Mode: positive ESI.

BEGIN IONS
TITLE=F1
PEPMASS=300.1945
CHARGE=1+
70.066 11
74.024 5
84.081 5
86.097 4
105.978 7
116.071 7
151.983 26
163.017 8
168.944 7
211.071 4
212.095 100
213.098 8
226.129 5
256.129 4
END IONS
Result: Fragments with one fitting formula: 116.071 C5H10NO2+, 74.024 C2H4NO2+, 70.066 C4H8N+. No confident formula. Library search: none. It comes off at 559 s. CE 30.

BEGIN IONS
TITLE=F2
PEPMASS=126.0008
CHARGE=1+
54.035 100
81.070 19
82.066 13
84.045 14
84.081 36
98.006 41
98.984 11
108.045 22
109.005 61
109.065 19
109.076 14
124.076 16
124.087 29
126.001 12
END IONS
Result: Mass differences fit CO to 98.006. Fragments with one fitting formula: 54.035 C3H4N+. No confident formula. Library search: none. It comes off at 561 s. CE 30.

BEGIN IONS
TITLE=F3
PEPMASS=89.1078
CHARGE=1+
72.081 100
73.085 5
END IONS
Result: Likely formula C4H12N2 ([M+H]+, ion C4H13N2+). Likely class: Organonitrogen compounds. It comes off at 562 s. CE 30.
Structure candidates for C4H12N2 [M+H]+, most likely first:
- Putrescine, NCCCCN (0.45)
- other (0.55)
Peak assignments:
- m/z 72.081 C4H10N+

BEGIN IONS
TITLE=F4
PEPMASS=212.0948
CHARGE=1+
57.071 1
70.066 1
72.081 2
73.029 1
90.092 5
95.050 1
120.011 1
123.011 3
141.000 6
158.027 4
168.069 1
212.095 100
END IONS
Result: Ion formula probably C7H18NO4S+. It comes off at 563 s. CE 30.
Structure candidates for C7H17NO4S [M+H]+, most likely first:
- C[N+](C)(CCO)CCCS(=O)(=O)[O-] (0.28)
- CCN(CCO)CCCS(=O)(=O)O (in silico) (0.03)
- other (0.69)
Peak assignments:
- m/z 212.095 C7H18NO4S+ (precursor)
- m/z 168.069 C5H14NO3S+
- m/z 123.011 C3H7O3S+
- m/z 95.050 C6H7O+
- m/z 90.092 C4H12NO+
- m/z 73.029 C3H5O2+
- m/z 72.081 C4H10N+
- m/z 70.066 C4H8N+
- m/z 57.071 C4H9+

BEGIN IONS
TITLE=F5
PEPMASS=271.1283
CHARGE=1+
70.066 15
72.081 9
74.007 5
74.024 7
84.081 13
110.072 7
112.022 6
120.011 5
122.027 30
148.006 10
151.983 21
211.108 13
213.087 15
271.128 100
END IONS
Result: Mass differences fit C2H4O2 to 211.108. Fragments with one fitting formula: 84.081 C5H10N+, 74.024 C2H4NO2+, 72.081 C4H10N+, 70.066 C4H8N+. No confident formula. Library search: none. It comes off at 563 s. CE 30.

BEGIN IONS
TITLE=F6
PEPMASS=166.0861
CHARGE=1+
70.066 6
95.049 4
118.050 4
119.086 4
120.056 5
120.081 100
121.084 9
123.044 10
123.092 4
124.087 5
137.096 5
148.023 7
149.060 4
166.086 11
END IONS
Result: [M+H]+ of C9H11NO2, probably Phenylalanine, NC(Cc1ccccc1)C(=O)O. It comes off at 564 s. CE 30.
Structure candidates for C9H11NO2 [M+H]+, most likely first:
- Phenylalanine, NC(Cc1ccccc1)C(=O)O (0.87)
- other (0.13)
Peak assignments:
- m/z 166.086 C9H12NO2+ (precursor)
- m/z 149.060 C9H9O2+
- m/z 123.044 C7H7O2+
- m/z 120.081 C8H10N+ phenylalanine immonium
- m/z 95.049 C6H7O+
- m/z 70.066 C4H8N+

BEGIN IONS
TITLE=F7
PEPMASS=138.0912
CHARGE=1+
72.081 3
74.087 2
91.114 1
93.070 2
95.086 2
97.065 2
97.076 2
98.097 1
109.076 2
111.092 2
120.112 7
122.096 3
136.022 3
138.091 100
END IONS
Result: Likely formula C8H11NO ([M+H]+, ion C8H12NO+). It comes off at 565 s. CE 30.

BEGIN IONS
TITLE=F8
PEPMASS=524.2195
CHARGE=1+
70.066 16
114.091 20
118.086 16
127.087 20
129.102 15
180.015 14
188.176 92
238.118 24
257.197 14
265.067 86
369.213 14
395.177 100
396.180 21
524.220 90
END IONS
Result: Mass differences fit C5H7NO3 to 395.177. Fragments with one fitting formula: 118.086 C5H12NO2+, 70.066 C4H8N+. No confident formula. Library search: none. It comes off at 566 s. CE 30.

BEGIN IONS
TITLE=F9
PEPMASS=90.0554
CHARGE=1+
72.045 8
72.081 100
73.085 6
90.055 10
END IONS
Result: Ion formula C3H8NO2+; adduct and structure open. Some main peaks are unassigned, so the spectrum may be mixed. It comes off at 568 s. CE 30.

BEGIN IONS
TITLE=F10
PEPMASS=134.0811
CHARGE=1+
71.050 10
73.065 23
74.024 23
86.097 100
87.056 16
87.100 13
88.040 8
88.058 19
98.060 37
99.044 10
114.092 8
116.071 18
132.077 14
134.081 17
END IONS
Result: Likely formula C5H11NO3 ([M+H]+, ion C5H12NO3+). It comes off at 568 s. CE 30.

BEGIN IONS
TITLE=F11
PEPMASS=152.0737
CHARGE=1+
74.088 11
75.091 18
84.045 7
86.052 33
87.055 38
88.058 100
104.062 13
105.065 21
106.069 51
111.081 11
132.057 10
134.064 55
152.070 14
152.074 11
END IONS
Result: Mass differences fit H2O to 134.064, CH2O2 to 106.069, CH2O2 + H2O to 88.058. Fragments with one fitting formula: 75.091 C3H11N2+. No confident formula. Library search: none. It comes off at 568 s. CE 30.

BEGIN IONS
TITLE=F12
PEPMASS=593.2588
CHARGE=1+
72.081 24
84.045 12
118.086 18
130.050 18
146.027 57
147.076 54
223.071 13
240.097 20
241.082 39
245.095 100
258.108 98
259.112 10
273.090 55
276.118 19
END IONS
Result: Fragments with one fitting formula: 147.076 C5H11N2O3+, 130.050 C5H8NO3+, 118.086 C5H12NO2+, 84.045 C4H6NO+, 72.081 C4H10N+. No confident formula. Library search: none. It comes off at 568 s. CE 30.

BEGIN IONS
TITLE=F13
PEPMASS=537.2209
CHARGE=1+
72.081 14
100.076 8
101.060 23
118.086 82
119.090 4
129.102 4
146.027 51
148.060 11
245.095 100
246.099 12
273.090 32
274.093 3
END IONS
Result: Fragments with one fitting formula: 118.086 C5H12NO2+, 101.060 C5H9O2+, 100.076 C5H10NO+, 72.081 C4H10N+. No confident formula. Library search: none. It comes off at 568 s. CE 30.

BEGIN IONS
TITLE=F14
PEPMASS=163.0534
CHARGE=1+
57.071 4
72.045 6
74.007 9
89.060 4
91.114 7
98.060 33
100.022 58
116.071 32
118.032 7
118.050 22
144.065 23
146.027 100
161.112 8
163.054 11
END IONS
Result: Mass differences fit NH3 to 146.027. Fragments with one fitting formula: 116.071 C5H10NO2+, 98.060 C5H8NO+, 72.045 C3H6NO+. No confident formula. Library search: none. The spectrum may be mixed. It comes off at 569 s. CE 30.

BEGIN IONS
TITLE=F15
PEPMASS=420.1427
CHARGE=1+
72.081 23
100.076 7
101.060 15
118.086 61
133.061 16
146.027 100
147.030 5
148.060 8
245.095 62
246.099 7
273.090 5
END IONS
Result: Likely formula C16H25N3O8S ([M+H]+, ion C16H26N3O8S+). It comes off at 569 s. CE 30.
Peak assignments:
- m/z 273.090 C11H17N2O4S+
- m/z 245.095 C10H17N2O3S+
- m/z 148.060 C5H10NO4+
- m/z 146.027 C5H8NO2S+
- m/z 133.061 C4H9N2O3+
- m/z 118.086 C5H12NO2+
- m/z 101.060 C5H9O2+
- m/z 100.076 C5H10NO+
- m/z 72.081 C4H10N+

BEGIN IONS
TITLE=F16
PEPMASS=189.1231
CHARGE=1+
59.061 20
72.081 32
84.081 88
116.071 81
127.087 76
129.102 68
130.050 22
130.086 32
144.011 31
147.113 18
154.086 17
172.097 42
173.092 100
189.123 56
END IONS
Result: [M+H]+ of C8H16N2O3; a weak lead is N-alpha-acetyllysine, CC(=O)NC(CCCCN)C(=O)O or something close to it. It comes off at 569 s. CE 30.
Structure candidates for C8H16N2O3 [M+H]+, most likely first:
- N-alpha-acetyllysine, CC(=O)NC(CCCCN)C(=O)O (0.25)
- other (0.75)
Peak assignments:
- m/z 189.123 C8H17N2O3+ (precursor)
- m/z 173.092 C7H13N2O3+
- m/z 172.097 C8H14NO3+
- m/z 154.086 C8H12NO2+
- m/z 147.113 C6H15N2O2+
- m/z 130.086 C6H12NO2+
- m/z 130.050 C5H8NO3+
- m/z 129.102 C6H13N2O+
- m/z 127.087 C6H11N2O+
- m/z 116.071 C5H10NO2+
- m/z 84.081 C5H10N+
- m/z 72.081 C4H10N+
- m/z 59.061 C2H7N2+

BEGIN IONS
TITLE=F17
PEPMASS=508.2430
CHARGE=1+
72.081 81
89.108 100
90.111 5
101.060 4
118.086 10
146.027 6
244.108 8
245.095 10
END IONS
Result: Fragments with one fitting formula: 118.086 C5H12NO2+, 89.108 C4H13N2+, 72.081 C4H10N+. Tentative formulas, best first: C29H35FN3O2S+ (92% of fragment height). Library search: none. It comes off at 569 s. CE 30.

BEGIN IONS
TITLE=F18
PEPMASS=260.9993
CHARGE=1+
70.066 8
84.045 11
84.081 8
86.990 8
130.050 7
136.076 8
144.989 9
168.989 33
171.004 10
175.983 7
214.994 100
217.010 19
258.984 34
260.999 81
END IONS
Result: Mass differences fit CO2 to 217.010, CH2O2 to 214.994. Tentative formulas, best first: C8H9N2O4S2+ (82% of fragment height). The first would be C8H8N2O4S2 as [M+H]+. Under C8H9N2O4S2+: fragments: 217.010 C7H9N2O2S2+, 214.994 C7H7N2O2S2+, 175.983 C5H6NO2S2+, 171.004 C6H7N2S2+, 168.989 C6H5N2S2+, 144.989 C4H5N2S2+, 130.050 C5H8NO3+, 86.990 C3H3OS+, 84.045 C4H6NO+. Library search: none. It comes off at 570 s. CE 30.

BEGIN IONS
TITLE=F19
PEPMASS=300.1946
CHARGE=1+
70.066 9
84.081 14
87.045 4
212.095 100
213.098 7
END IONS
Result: Fragments with one fitting formula: 84.081 C5H10N+, 70.066 C4H8N+. No confident formula. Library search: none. It comes off at 571 s. CE 30.

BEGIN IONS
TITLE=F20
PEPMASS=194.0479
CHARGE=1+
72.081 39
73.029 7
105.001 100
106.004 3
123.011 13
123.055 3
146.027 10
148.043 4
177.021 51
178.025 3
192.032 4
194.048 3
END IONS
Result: [M+H]+ of C6H11NO4S; best candidate, uncertain: S-(2-Carboxyethyl)-L-cysteine, NC(CSCCC(=O)O)C(=O)O. It comes off at 572 s. CE 30.
Structure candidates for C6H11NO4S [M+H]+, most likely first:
- S-(2-Carboxyethyl)-L-cysteine, NC(CSCCC(=O)O)C(=O)O (0.59)
- other (0.41)
Peak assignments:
- m/z 194.048 C6H12NO4S+ (precursor)
- m/z 177.021 C6H9O4S+
- m/z 146.027 C5H8NO2S+
- m/z 123.011 C3H7O3S+
- m/z 105.001 C3H5O2S+
- m/z 73.029 C3H5O2+
- m/z 72.081 C4H10N+

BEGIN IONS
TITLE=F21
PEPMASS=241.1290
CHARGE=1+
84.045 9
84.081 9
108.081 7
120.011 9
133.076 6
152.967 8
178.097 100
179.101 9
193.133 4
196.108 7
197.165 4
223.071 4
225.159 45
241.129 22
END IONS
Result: [M+H]+ of C10H16N4O3; a weak lead is 2-amino-6-[(6-oxo-1H-pyrimidin-2-yl)amino]hexanoic acid, NC(CCCCNc1nccc(=O)[nH]1)C(=O)O or something close to it. It comes off at 572 s. CE 30.
Structure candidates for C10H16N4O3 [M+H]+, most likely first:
- 2-amino-6-[(6-oxo-1H-pyrimidin-2-yl)amino]hexanoic acid, NC(CCCCNc1nccc(=O)[nH]1)C(=O)O (0.31)
- other (0.69)
Peak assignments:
- m/z 241.129 C10H17N4O3+ (precursor)
- m/z 196.108 C9H14N3O2+
- m/z 178.097 C9H12N3O+
- m/z 133.076 C8H9N2+
- m/z 108.081 C7H10N+
- m/z 84.081 C5H10N+
- m/z 84.045 C4H6NO+

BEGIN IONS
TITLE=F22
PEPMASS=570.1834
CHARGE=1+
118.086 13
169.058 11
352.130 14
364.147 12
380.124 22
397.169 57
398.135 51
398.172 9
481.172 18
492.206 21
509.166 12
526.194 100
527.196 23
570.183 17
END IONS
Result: Likely formula C21H33N5O10S ([M+Na]+, ion C21H33N5NaO10S+). Another ion of the same compound would help confirm this. It comes off at 574 s. CE 30.
Peak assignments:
- m/z 570.183 C21H33N5NaO10S+ (precursor)
- m/z 526.194 C20H33N5NaO8S+
- m/z 509.166 C20H30N4NaO8S+
- m/z 492.206 C20H31N5NaO8+
- m/z 481.172 C19H30N4NaO7S+
- m/z 169.058 C5H10N2NaO3+
- m/z 118.086 C5H12NO2+

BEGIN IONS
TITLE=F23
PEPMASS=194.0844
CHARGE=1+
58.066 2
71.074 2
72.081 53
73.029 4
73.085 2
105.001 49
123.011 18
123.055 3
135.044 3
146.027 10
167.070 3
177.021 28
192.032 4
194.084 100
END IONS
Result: Likely formula C7H17NO4S ([M+H-H2O]+, ion C7H16NO3S+). This scan alone may not settle the call. It comes off at 575 s. CE 30.
Structure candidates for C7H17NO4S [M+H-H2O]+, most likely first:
- 3-[2-hydroxypropyl(methyl)amino]propane-1-sulfonic acid, CC(O)CN(C)CCCS(=O)(=O)O (0.32)
- other (0.68)
Peak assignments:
- m/z 194.084 C7H16NO3S+ (precursor)
- m/z 146.027 C5H8NO2S+
- m/z 123.011 C3H7O3S+
- m/z 105.001 C3H5O2S+
- m/z 73.029 C3H5O2+
- m/z 72.081 C4H10N+

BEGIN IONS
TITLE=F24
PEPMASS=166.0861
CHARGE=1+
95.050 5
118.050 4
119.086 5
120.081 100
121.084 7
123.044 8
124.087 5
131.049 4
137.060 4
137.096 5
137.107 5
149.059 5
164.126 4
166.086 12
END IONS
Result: [M+H]+ of C9H11NO2, probably Phenylalanine, NC(Cc1ccccc1)C(=O)O. It comes off at 575 s. CE 30.
Structure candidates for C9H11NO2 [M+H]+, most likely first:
- Phenylalanine, NC(Cc1ccccc1)C(=O)O (0.87)
- other (0.13)
Peak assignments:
- m/z 166.086 C9H12NO2+ (precursor)
- m/z 149.059 C9H9O2+
- m/z 137.060 C8H9O2+
- m/z 131.049 C9H7O+
- m/z 123.044 C7H7O2+
- m/z 120.081 C8H10N+ phenylalanine immonium
- m/z 95.050 C6H7O+

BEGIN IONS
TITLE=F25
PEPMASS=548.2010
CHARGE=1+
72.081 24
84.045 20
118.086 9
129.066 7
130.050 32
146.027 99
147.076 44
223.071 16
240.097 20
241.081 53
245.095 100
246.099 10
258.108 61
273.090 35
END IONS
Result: Ion formula probably C21H34N5O10S+. It comes off at 576 s. CE 30.
Peak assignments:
- m/z 273.090 C11H17N2O4S+
- m/z 245.095 C10H17N2O3S+
- m/z 241.081 C10H13N2O5+
- m/z 240.097 C10H14N3O4+
- m/z 223.071 C10H11N2O4+
- m/z 147.076 C5H11N2O3+
- m/z 146.027 C5H8NO2S+
- m/z 130.050 C5H8NO3+
- m/z 129.066 C5H9N2O2+
- m/z 118.086 C5H12NO2+
- m/z 84.045 C4H6NO+
- m/z 72.081 C4H10N+

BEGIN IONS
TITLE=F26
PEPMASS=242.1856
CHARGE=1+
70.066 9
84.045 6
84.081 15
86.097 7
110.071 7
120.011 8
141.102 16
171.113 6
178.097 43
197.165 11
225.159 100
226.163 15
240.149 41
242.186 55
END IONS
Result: Ion formula probably C12H24N3O2+. It comes off at 576 s. CE 30.
Peak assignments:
- m/z 242.186 C12H24N3O2+ (precursor)
- m/z 225.159 C12H21N2O2+
- m/z 197.165 C11H21N2O+
- m/z 171.113 C8H15N2O2+
- m/z 141.102 C7H13N2O+
- m/z 110.071 C5H8N3+
- m/z 86.097 C5H12N+
- m/z 84.081 C5H10N+
- m/z 84.045 C4H6NO+
- m/z 70.066 C4H8N+

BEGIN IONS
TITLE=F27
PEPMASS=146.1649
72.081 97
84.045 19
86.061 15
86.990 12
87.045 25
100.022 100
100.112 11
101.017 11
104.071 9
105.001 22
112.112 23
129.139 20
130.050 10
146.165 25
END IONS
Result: Ion formula C7H20N3+; adduct and structure open. The spectrum may be mixed. It comes off at 577 s. CE 30.

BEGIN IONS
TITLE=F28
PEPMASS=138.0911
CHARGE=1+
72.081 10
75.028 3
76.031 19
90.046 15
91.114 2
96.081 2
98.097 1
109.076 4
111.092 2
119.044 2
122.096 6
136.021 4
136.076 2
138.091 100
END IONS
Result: Likely formula C8H11NO ([M+H]+, ion C8H12NO+). It comes off at 578 s. CE 30.
Peak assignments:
- m/z 138.091 C8H12NO+ (precursor)
- m/z 96.081 C6H10N+
- m/z 90.046 C7H6+•
- m/z 76.031 C6H4+•
- m/z 72.081 C4H10N+

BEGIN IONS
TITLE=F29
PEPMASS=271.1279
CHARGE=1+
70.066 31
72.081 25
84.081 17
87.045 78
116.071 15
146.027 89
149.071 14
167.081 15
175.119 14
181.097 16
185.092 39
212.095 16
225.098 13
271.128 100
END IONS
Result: Fragments with one fitting formula: 116.071 C5H10NO2+, 87.045 C4H7O2+, 84.081 C5H10N+, 72.081 C4H10N+, 70.066 C4H8N+. No confident formula. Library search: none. It comes off at 578 s. CE 30.

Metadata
Species: Mus musculus gut microbiota
MS platform: Thermo Q Exactive Orbitrap
Material: culture medium of fecal microbiota
Dose: 4 g/L
Treatment: 13C-cellulose
Method: HILIC positive mode
Time: 24 h
Run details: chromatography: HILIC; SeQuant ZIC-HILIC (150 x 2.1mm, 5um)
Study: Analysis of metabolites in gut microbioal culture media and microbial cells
